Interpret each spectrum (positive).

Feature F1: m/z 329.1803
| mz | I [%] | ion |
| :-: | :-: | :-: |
| 98.060 | 6 | C5H8NO+ |
| 103.053 | 21 | C8H7+ |
| 105.069 | 11 | C8H9+ |
| 107.050 | 8 | C7H7O+ |
| 110.071 | 13 | C5H8N3+ |
| 120.080 | 100 | C8H10N+ |
| 121.082 | 15 |  |
| 131.049 | 15 | C9H7O+ (loss of C5H18N4O4) |
| 132.080 | 10 | C9H10N+ (loss of C5H15N3O5) |
| 138.089 | 6 |  |
| 166.087 | 29 | C9H12NO2+ (loss of C5H13N3O3) |
| 188.991 | 6 |  |
| 204.099 | 6 |  |
| 308.191 | 7 |  |
Ion formula probably C14H25N4O5+. This spectrum alone may not be enough to confirm it. Retention 39 s.
Structure candidates for C14H24N4O5 [M+H]+, most likely first: 24% Val-Pro-Asn, CC(C)C(N)C(=O)N1CCCC1C(=O)NC(CC(N)=O)C(=O)O; 76% none of these

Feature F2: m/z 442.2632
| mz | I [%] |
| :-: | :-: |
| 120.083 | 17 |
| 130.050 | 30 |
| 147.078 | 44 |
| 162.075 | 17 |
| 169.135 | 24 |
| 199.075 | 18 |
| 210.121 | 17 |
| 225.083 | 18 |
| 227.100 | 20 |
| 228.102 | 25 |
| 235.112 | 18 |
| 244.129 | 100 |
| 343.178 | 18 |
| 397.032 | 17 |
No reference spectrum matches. No confident formula. Small ions: 130.050 C5H8NO3+. Retention 126 s.

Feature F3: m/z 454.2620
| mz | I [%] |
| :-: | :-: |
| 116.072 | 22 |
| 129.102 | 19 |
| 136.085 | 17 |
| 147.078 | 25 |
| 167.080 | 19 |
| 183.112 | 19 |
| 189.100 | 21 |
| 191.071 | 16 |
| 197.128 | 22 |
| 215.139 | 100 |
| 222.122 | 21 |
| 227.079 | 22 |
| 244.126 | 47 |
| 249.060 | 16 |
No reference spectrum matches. No confident formula. Retention 152 s.

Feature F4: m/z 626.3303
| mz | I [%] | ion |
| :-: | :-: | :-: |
| 86.097 | 13 | C5H12N+ |
| 183.148 | 73 | C10H19N2O+ |
| 206.056 | 19 | C9H8N3O3+ |
| 211.144 | 52 | C11H19N2O2+ |
| 215.140 | 14 |  |
| 226.158 | 15 | C16H20N+ |
| 229.153 | 22 | C11H21N2O3+ |
| 273.134 | 100 |  |
| 274.134 | 20 |  |
| 301.129 | 62 |  |
| 302.136 | 20 |  |
| 326.206 | 13 |  |
| 398.180 | 39 |  |
| 584.348 | 11 |  |
C31H44N7O7+; most likely C31H43N7O7 as [M+H]+. No structure assigned. A better scan would help confirm this. Retention 293 s.

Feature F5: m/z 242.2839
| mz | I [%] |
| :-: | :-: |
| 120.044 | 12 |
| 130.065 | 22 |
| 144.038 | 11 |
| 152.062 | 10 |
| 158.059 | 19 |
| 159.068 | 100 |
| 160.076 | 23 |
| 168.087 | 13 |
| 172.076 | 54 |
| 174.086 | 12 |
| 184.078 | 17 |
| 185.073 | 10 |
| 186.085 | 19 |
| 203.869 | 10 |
Ion formula probably C16H36N+. Much of the strong signal is not assigned to this ion. Retention 353 s.

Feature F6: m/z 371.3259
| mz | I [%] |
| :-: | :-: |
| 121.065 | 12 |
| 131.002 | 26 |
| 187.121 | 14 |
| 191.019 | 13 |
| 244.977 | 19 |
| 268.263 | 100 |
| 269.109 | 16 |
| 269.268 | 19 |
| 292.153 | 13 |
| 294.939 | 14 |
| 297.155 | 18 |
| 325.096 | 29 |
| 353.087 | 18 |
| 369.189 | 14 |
The ion is C21H43N2O3+. A better scan would help confirm this. Much of the strong signal is not assigned to this ion. Retention 366 s.

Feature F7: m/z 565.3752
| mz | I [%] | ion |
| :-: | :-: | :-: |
| 192.905 | 6 |  |
| 193.873 | 7 |  |
| 215.022 | 6 |  |
| 249.233 | 6 | C16H29N2+ |
| 272.195 | 6 |  |
| 292.169 | 19 |  |
| 293.164 | 9 |  |
| 294.180 | 100 | C18H25NNaO+ |
| 295.185 | 12 |  |
| 298.964 | 5 |  |
| 312.190 | 11 | C18H27NNaO2+ |
| 318.068 | 6 |  |
| 357.014 | 6 |  |
| 403.898 | 6 |  |
Ion formula probably C36H50N2NaO2+. This ion alone may not settle the call. Retention 378 s.

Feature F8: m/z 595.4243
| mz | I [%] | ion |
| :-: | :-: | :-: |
| 120.078 | 9 |  |
| 140.070 | 10 | C7H10NO2+ |
| 162.049 | 8 |  |
| 201.116 | 9 |  |
| 214.958 | 10 |  |
| 243.994 | 8 |  |
| 256.210 | 9 |  |
| 298.216 | 100 | C20H28NO+ |
| 299.221 | 36 |  |
| 358.176 | 8 |  |
| 392.809 | 9 |  |
| 426.860 | 8 |  |
| 464.004 | 11 |  |
| 579.254 | 9 |  |
Ion formula probably C40H55N2O2+. A better scan would help confirm this. Retention 397 s.

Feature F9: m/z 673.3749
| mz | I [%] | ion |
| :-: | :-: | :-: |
| 136.122 | 7 |  |
| 211.130 | 16 | C10H20NaO3+ |
| 272.289 | 8 |  |
| 315.105 | 32 |  |
| 381.259 | 50 |  |
| 382.265 | 20 |  |
| 412.151 | 8 |  |
| 503.250 | 16 | C24H39O11+ (loss of C8H19NaO2) |
| 504.259 | 9 |  |
| 527.318 | 14 | C26H48NaO9+ (loss of C6H10O4) |
| 528.325 | 8 |  |
| 536.143 | 8 |  |
| 541.491 | 8 |  |
| 673.377 | 100 | C32H58NaO13+ precursor |
Ion formula probably C32H58NaO13+. Retention 414 s.
Structure candidates for C32H58O13 [M+Na]+, most likely first: 38% Rha-Rha-C10-C10, CCCCCCCC(CC(=O)O)OC(=O)CC(CCCCCCC)OC1OC(C)C(O)C(O)C1OC1OC(C)C(O)C(O)C1O; 5% CCCCCCCC(CC(=O)O)OC(=O)CC(CCCCCCC)OC1OC(C)C(O)C(OC2OC(C)C(O)C(O)C2O)C1O; 57% none of these

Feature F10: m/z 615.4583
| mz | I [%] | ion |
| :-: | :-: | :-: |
| 83.038 | 6 |  |
| 104.065 | 7 |  |
| 109.064 | 6 | C7H9O+ |
| 153.137 | 5 |  |
| 240.128 | 6 |  |
| 318.782 | 6 |  |
| 319.224 | 100 |  |
| 319.281 | 7 | C18H39O4+ |
| 320.227 | 32 |  |
| 321.239 | 10 |  |
| 389.115 | 7 |  |
| 489.130 | 6 |  |
| 508.410 | 8 |  |
| 515.016 | 6 |  |
Ion formula probably C36H64NaO6+. Retention 418 s.

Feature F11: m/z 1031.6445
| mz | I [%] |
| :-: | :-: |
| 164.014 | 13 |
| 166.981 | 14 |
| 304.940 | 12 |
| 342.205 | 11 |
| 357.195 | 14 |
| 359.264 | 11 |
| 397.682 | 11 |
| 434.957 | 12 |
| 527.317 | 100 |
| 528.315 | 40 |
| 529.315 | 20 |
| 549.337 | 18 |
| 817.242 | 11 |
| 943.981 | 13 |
Ion formula probably C52H96NaO18+. A better scan would help confirm this. Much of the strong signal is not assigned to this ion. Retention 447 s.

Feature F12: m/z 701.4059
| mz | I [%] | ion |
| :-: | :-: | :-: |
| 211.129 | 8 | C10H20NaO3+ |
| 239.160 | 8 | C12H24NaO3+ |
| 315.104 | 27 |  |
| 316.104 | 5 |  |
| 345.173 | 6 | C13H29O10+ |
| 370.117 | 5 |  |
| 386.221 | 6 |  |
| 409.289 | 38 | C22H42NaO5+ |
| 410.291 | 15 |  |
| 503.244 | 10 |  |
| 531.273 | 11 | C24H44NaO11+ (loss of C10H18O2) |
| 555.346 | 16 | C28H52NaO9+ (loss of C6H10O4) |
| 556.346 | 6 |  |
| 701.407 | 100 | C34H62NaO13+ precursor |
Ion formula probably C34H62NaO13+. Retention 454 s.

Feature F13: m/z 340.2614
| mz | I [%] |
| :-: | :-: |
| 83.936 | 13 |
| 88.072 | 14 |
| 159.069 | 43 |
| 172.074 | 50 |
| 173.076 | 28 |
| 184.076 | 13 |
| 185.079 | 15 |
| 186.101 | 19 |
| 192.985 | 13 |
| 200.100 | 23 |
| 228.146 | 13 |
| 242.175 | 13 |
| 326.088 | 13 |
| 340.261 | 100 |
Ion formula probably C23H34NO+. A better scan would help confirm this. Retention 464 s.

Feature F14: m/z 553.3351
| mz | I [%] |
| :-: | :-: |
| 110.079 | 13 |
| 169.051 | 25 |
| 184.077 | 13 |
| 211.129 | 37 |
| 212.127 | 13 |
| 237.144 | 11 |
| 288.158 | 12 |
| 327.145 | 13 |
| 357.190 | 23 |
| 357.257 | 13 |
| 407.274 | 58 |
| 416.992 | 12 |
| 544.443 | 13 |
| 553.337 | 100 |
The ion is C28H50NaO9+. A better scan would help confirm this. Retention 470 s.

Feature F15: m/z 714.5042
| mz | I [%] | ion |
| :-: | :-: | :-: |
| 95.087 | 14 |  |
| 97.104 | 6 |  |
| 120.967 | 10 |  |
| 123.125 | 7 |  |
| 265.294 | 6 |  |
| 270.984 | 6 |  |
| 282.283 | 11 |  |
| 313.270 | 9 | C19H37O3+ |
| 572.485 | 7 |  |
| 573.599 | 8 |  |
| 575.497 | 22 | C35H68NaO4+ (loss of C2H6NO4P) |
| 576.505 | 12 |  |
| 577.517 | 100 | C35H70NaO4+ (loss of C2H4NO4P) |
| 578.520 | 12 |  |
Tentatively the lipid PE 32:0 (C37H74NO8P, [M+Na]+). Retention 482 s.

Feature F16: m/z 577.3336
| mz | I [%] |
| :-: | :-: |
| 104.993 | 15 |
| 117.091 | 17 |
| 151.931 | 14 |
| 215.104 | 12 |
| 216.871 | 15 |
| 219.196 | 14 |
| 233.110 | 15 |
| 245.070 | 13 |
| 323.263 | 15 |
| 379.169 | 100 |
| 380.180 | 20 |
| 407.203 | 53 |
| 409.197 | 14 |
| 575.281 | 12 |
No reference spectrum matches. No confident formula. Retention 489 s.

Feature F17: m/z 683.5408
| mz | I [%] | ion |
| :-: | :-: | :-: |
| 63.022 | 3 |  |
| 80.948 | 3 |  |
| 93.063 | 3 |  |
| 149.165 | 3 |  |
| 175.032 | 4 |  |
| 302.066 | 3 |  |
| 350.263 | 3 |  |
| 351.248 | 4 | C19H36NaO4+ |
| 353.267 | 100 |  |
| 353.325 | 3 |  |
| 354.265 | 20 |  |
| 355.278 | 5 |  |
| 523.464 | 3 |  |
| 608.391 | 5 |  |
The ion is C38H76NaO8+. A better scan would help confirm this. Retention 499 s.

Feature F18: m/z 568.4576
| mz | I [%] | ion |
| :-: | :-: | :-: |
| 85.082 | 13 |  |
| 102.088 | 16 |  |
| 123.115 | 25 | C9H15+ |
| 124.087 | 14 |  |
| 183.086 | 11 | C6H15O6+ |
| 219.164 | 12 |  |
| 311.291 | 26 | C20H39O2+ |
| 312.311 | 11 |  |
| 368.352 | 100 | C23H46NO2+ |
| 369.354 | 26 |  |
| 370.355 | 15 |  |
| 386.035 | 12 |  |
| 394.374 | 12 |  |
| 568.449 | 43 | C33H62NO6+ precursor |
C33H62NO6+; most likely C33H61NO6 as [M+H]+. No structure assigned. A better scan would help confirm this. Retention 511 s.
Structure candidates for C33H61NO6 [M+H]+, most likely first: 18% CCCCCCCCCCCCCCCCCC(=O)OCCN1C(C)(C)CC(OC(=O)CCC(=O)O)CC1(C)C (in silico); 82% none of these

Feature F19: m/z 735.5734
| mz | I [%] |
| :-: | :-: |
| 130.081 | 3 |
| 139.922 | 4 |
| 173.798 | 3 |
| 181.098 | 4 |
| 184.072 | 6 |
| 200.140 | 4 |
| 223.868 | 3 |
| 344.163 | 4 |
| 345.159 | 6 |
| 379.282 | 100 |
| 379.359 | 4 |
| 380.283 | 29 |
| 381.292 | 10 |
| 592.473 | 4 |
The ion is C42H80NaO8+. A better scan would help confirm this. Retention 514 s.

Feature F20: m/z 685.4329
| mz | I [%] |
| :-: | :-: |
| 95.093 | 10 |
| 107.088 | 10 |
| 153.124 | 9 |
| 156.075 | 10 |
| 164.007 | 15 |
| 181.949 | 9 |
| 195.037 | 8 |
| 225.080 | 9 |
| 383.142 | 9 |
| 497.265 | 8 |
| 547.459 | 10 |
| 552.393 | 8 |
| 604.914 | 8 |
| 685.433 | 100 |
The ion is C42H63NaO4P+. This ion alone may not settle the call. Retention 517 s.

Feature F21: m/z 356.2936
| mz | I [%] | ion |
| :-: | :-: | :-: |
| 77.004 | 3 |  |
| 109.103 | 3 |  |
| 139.079 | 3 |  |
| 148.082 | 3 |  |
| 159.068 | 30 |  |
| 172.076 | 19 | C11H10NO+ (loss of C13H28) |
| 173.080 | 5 |  |
| 175.165 | 3 |  |
| 186.088 | 5 |  |
| 242.153 | 3 | C16H20NO+ (loss of C8H18) |
| 262.086 | 3 |  |
| 328.667 | 3 |  |
| 336.137 | 3 |  |
| 356.294 | 100 | C24H38NO+ precursor |
C24H38NO+; most likely C24H37NO as [M+H]+. No structure assigned. Retention 522 s.

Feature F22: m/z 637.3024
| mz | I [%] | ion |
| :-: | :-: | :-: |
| 133.105 | 10 |  |
| 147.119 | 12 |  |
| 163.015 | 10 |  |
| 227.115 | 8 |  |
| 337.022 | 32 |  |
| 338.023 | 9 |  |
| 393.084 | 38 |  |
| 469.117 | 17 |  |
| 525.177 | 40 | C15H30N6NaO13+ (loss of C8H16) |
| 526.184 | 14 |  |
| 581.241 | 100 | C19H38N6NaO13+ (loss of C4H8) |
| 582.246 | 33 |  |
| 583.244 | 9 |  |
| 637.302 | 29 | C23H46N6NaO13+ precursor |
Ion formula probably C23H46N6NaO13+. Retention 522 s.

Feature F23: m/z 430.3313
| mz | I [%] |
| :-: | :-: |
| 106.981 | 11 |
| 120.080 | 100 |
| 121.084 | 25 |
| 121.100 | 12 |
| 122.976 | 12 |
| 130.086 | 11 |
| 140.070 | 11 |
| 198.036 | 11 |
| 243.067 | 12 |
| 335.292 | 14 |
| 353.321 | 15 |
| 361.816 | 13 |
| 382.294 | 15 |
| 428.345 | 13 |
The ion is C27H44NO3+. Retention 535 s.

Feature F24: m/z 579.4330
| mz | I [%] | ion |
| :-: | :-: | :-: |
| 123.121 | 18 |  |
| 127.934 | 13 |  |
| 211.044 | 12 |  |
| 211.148 | 14 | C16H19+ |
| 275.071 | 14 |  |
| 301.211 | 100 |  |
| 301.257 | 14 |  |
| 302.214 | 28 |  |
| 333.184 | 12 |  |
| 366.326 | 12 |  |
| 434.286 | 12 | C23H41NNaO5+ (loss of C8H19NO) |
| 513.388 | 12 |  |
| 533.371 | 13 |  |
| 576.426 | 12 |  |
Ion formula probably C31H60N2NaO6+. This ion alone may not settle the call. Retention 539 s.

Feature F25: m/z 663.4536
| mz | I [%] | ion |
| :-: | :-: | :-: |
| 239.254 | 13 |  |
| 260.162 | 17 |  |
| 439.203 | 25 | C26H32O4P+ |
| 441.223 | 17 |  |
| 495.267 | 100 | C30H40O4P+ (loss of C12H24) |
| 496.271 | 21 |  |
| 521.453 | 28 |  |
| 523.485 | 26 |  |
| 551.330 | 65 | C34H48O4P+ (loss of C8H16) |
| 552.331 | 23 |  |
| 553.326 | 19 |  |
| 607.390 | 40 | C38H56O4P+ (loss of C4H8) |
| 608.397 | 20 |  |
| 609.405 | 14 | C38H58O4P+ (loss of C4H6) |
Likely Tris(2,4-di-tert-butylphenyl)phosphate, CC(C)(C)c1ccc(OP(=O)(Oc2ccc(C(C)(C)C)cc2C(C)(C)C)Oc2ccc(C(C)(C)C)cc2C(C)(C)C)c(C(C)(C)C)c1 or a close isomer (C42H63O4P, [M+H]+). Retention 544 s.
Structure candidates for C42H63O4P [M+H]+, most likely first: 50% Tris(2,4-di-tert-butylphenyl)phosphate, CC(C)(C)c1ccc(OP(=O)(Oc2ccc(C(C)(C)C)cc2C(C)(C)C)Oc2ccc(C(C)(C)C)cc2C(C)(C)C)c(C(C)(C)C)c1; 4% tris(2,6-ditert-butylphenyl) phosphate, CC(C)(C)c1cccc(C(C)(C)C)c1OP(=O)(Oc1c(C(C)(C)C)cccc1C(C)(C)C)Oc1c(C(C)(C)C)cccc1C(C)(C)C; 4% tris(3,4-ditert-butylphenyl) phosphate, CC(C)(C)c1ccc(OP(=O)(Oc2ccc(C(C)(C)C)c(C(C)(C)C)c2)Oc2ccc(C(C)(C)C)c(C(C)(C)C)c2)cc1C(C)(C)C; 3% tris(3,5-ditert-butylphenyl) phosphate, CC(C)(C)c1cc(OP(=O)(Oc2cc(C(C)(C)C)cc(C(C)(C)C)c2)Oc2cc(C(C)(C)C)cc(C(C)(C)C)c2)cc(C(C)(C)C)c1; 39% none of these

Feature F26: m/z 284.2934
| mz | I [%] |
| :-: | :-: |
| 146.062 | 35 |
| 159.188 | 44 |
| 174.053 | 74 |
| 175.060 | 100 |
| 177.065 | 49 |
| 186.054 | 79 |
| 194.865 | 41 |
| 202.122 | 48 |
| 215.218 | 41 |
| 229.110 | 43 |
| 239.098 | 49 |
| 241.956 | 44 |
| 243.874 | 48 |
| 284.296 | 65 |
Ion formula probably C18H38NO+. A better scan would help confirm this. Much of the strong signal is not assigned to this ion. Retention 557 s.

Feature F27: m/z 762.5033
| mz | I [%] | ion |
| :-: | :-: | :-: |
| 101.073 | 15 |  |
| 104.108 | 11 | C5H14NO+ |
| 184.074 | 100 |  |
| 185.077 | 17 |  |
| 186.076 | 15 | C8H12NO4+ |
| 345.762 | 10 |  |
| 367.274 | 10 |  |
| 475.548 | 10 |  |
| 511.431 | 11 | C31H59O5+ |
| 523.464 | 10 |  |
| 604.529 | 10 | C38H70NO4+ (loss of C5H3O4P) |
| 625.500 | 12 |  |
| 760.575 | 12 |  |
| 762.504 | 65 | C43H73NO8P+ precursor |
Ion formula probably C43H73NO8P+. A better scan would help confirm this. Retention 557 s.

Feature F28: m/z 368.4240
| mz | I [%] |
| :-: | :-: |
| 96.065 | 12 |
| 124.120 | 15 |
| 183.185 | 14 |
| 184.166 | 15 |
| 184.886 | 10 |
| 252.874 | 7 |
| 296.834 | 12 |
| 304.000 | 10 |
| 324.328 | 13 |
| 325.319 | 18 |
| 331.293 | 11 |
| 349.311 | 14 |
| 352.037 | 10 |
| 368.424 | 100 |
Ion formula probably C25H54N+. A better scan would help confirm this. Much of the strong signal is not assigned to this ion. Retention 560 s.

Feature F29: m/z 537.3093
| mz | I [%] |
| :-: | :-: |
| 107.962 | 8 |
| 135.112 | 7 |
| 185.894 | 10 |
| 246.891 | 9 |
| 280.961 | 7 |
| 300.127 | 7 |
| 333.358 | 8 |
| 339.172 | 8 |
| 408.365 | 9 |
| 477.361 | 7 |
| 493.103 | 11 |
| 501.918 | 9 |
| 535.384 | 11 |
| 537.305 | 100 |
Ion formula probably C31H47NaO4P+. This ion alone may not settle the call. Retention 573 s.

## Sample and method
Organism listed for the study: Homo sapiens
Mass spectrometer: maXis
Preparation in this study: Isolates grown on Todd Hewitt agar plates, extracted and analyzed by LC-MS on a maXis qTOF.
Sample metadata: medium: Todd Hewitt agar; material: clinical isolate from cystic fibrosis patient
Data set: CF Strains Todd Hewitt Agar
